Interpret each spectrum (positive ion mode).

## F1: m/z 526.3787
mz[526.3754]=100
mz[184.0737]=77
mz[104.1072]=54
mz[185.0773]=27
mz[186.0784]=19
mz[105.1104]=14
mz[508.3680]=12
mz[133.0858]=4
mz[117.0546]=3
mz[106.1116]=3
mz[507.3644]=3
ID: The ion is C26H55NO7P+. Class: Glycerophospholipids. What was isolated is the M+2 isotope of that ion. Retention time: 561 s.

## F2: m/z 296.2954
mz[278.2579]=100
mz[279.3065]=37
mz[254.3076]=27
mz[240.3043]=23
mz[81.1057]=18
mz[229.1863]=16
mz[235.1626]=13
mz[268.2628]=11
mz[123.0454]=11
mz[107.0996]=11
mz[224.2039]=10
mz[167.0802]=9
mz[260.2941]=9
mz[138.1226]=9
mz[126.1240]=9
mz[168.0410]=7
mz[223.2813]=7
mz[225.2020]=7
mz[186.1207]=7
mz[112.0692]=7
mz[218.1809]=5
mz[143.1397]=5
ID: Tentative composition C19H38NO+. This ion alone may not settle the call. Some main peaks are unassigned, so the spectrum may be mixed. Retention time: 532 s.

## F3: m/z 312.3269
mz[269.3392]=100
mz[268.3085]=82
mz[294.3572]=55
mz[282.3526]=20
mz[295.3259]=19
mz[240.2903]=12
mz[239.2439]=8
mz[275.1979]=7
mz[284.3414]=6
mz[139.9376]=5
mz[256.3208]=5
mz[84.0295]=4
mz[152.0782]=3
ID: Tentative composition C20H42NO+. This scan alone may not settle the call. Some main peaks are unassigned, so the spectrum may be mixed. Retention time: 543 s.

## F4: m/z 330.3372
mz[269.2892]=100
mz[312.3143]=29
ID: The ion is C20H44NO2+. Some main peaks are unassigned, so the spectrum may be mixed. Retention time: 563 s.

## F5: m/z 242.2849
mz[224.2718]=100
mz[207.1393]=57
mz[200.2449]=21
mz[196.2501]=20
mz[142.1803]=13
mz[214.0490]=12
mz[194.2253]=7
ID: Tentative composition C16H36N+. Some main peaks are unassigned, so the spectrum may be mixed. Retention time: 562 s.

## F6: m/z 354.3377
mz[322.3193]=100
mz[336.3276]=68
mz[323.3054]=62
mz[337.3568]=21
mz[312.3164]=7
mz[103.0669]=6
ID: Tentative composition C22H44NO2+. This scan alone may not settle the call. Some main peaks are unassigned, so the spectrum may be mixed. Retention time: 556 s.

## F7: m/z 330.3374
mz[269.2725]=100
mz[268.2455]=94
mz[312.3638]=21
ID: The ion is C20H44NO2+. Some main peaks are unassigned, so the spectrum may be mixed. Retention time: 544 s.

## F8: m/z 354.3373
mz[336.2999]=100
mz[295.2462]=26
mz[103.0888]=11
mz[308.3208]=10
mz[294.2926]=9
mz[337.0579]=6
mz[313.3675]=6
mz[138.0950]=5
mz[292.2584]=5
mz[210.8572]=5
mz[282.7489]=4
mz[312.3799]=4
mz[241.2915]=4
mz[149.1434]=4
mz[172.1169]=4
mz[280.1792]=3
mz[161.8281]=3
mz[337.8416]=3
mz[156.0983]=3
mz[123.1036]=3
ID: Tentative composition C22H44NO2+. Retention time: 537 s.

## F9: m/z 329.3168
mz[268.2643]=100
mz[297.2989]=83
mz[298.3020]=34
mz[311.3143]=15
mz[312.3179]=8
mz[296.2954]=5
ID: Tentative composition C19H41N2O2+. This scan alone may not settle the call. Retention time: 534 s.

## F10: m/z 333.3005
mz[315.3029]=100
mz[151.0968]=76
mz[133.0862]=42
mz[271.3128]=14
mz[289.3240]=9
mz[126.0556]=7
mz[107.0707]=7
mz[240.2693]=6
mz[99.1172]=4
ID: The ion is C19H41O4+. Class: Organooxygen compounds. Retention time: 529 s.
Annotated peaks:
  99.1172: C7H15+
  107.0707: C4H11O3+
  151.0968: C6H15O4+

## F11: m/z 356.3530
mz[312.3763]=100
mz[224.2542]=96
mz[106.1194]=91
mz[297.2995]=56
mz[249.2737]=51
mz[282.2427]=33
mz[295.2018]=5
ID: The ion is C22H46NO2+. Retention time: 565 s.

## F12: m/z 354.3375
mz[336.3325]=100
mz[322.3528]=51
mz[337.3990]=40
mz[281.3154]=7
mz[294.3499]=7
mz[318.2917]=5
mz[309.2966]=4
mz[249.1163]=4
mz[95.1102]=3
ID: Tentative composition C22H44NO2+. This scan alone may not settle the call. Some main peaks are unassigned, so the spectrum may be mixed. Retention time: 567 s.

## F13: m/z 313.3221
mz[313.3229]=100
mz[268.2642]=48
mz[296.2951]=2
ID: [M+H]+ of C19H40N2O; a weak lead is N-[3-(dimethylamino)propyl]tetradecanamide, CCCCCCCCCCCCCC(=O)NCCCN(C)C or something close to it. Class: Fatty Acyls. Retention time: 531 s.
Annotated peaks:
  268.2642: C17H34NO+ loss of C2H7N
  296.2951: C19H38NO+ loss of NH3
  313.3229: C19H41N2O+ precursor
Chance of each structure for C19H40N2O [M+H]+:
  N-[3-(dimethylamino)propyl]tetradecanamide, CCCCCCCCCCCCCC(=O)NCCCN(C)C 0.64
  not listed 0.36

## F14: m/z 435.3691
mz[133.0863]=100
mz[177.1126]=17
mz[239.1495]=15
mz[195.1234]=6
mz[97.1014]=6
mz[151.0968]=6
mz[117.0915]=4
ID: [M+H]+ of C24H50O6; a weak lead is CCCCCCCCCCCCCCOCCOCCOCCOCCOCCO or something close to it. Class: Organooxygen compounds. Retention time: 556 s.
Annotated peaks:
  97.1014: C7H13+
  117.0915: C6H13O2+
  151.0968: C6H15O4+
  195.1234: C8H19O5+
  239.1495: C10H23O6+
Chance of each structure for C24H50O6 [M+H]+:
  CCCCCCCCCCCCCCOCCOCCOCCOCCOCCO 0.54
  not listed 0.46

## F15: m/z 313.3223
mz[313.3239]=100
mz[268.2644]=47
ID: Likely formula C19H40N2O ([M+H]+, ion C19H41N2O+). This scan alone may not settle the call. Retention time: 541 s.
Annotated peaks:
  268.2644: C17H34NO+ loss of C2H7N
  313.3239: C19H41N2O+ precursor
Chance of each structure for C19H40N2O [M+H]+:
  N-[3-(dimethylamino)propyl]tetradecanamide, CCCCCCCCCCCCCC(=O)NCCCN(C)C 0.35
  N-[3-(dimethylamino)propyl]-2-hexyloctanamide, CCCCCCC(CCCCCC)C(=O)NCCCN(C)C 0.03
  not listed 0.62

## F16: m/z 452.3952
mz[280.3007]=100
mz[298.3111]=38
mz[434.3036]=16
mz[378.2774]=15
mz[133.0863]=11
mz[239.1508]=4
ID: Tentative composition C24H54NO6+. Some main peaks are unassigned, so the spectrum may be mixed. Retention time: 564 s.

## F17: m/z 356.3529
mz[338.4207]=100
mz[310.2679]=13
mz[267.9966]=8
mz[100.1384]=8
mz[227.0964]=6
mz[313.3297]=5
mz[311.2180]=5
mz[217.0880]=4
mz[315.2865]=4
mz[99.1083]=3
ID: The ion is C22H46NO2+. Some main peaks are unassigned, so the spectrum may be mixed. Retention time: 537 s.

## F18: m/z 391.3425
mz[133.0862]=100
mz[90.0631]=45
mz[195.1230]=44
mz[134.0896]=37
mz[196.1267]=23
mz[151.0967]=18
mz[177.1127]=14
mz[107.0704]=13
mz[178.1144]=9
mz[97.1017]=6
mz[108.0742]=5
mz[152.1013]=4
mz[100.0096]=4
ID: [M+H]+ of C22H46O5; a weak lead is 2-[2-[2-(2-tetradecoxyethoxy)ethoxy]ethoxy]ethanol, CCCCCCCCCCCCCCOCCOCCOCCOCCO or something close to it. Class: Organooxygen compounds. Retention time: 571 s.
Annotated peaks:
  97.1017: C7H13+
  107.0704: C4H11O3+
  151.0967: C6H15O4+
  195.1230: C8H19O5+
Chance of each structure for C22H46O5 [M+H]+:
  2-[2-[2-(2-tetradecoxyethoxy)ethoxy]ethoxy]ethanol, CCCCCCCCCCCCCCOCCOCCOCCOCCO 0.53
  not listed 0.47

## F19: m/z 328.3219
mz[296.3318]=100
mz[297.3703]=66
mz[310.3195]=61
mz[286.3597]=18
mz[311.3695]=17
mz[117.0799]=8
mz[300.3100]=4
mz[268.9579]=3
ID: The ion is C20H42NO2+. Some main peaks are unassigned, so the spectrum may be mixed. Retention time: 559 s.

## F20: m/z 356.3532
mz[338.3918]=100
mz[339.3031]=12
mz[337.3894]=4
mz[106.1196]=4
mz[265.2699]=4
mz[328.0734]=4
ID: Tentative composition C22H46NO2+. Some main peaks are unassigned, so the spectrum may be mixed. Retention time: 556 s.

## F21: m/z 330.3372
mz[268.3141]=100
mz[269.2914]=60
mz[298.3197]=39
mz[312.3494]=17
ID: The ion is C20H44NO2+. Some main peaks are unassigned, so the spectrum may be mixed. Retention time: 534 s.

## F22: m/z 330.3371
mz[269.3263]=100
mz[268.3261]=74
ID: The ion is C20H44NO2+. Retention time: 573 s.

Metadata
Organism: Homo sapiens
Instrument: LTQ Orbitrap Velos
Study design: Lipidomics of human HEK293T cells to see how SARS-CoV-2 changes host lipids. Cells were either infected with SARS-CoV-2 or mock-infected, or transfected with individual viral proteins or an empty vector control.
Material: cells
Strain: HEK293T
Time: 48 h
Treatment: viral protein NSP4 plasmid
Project: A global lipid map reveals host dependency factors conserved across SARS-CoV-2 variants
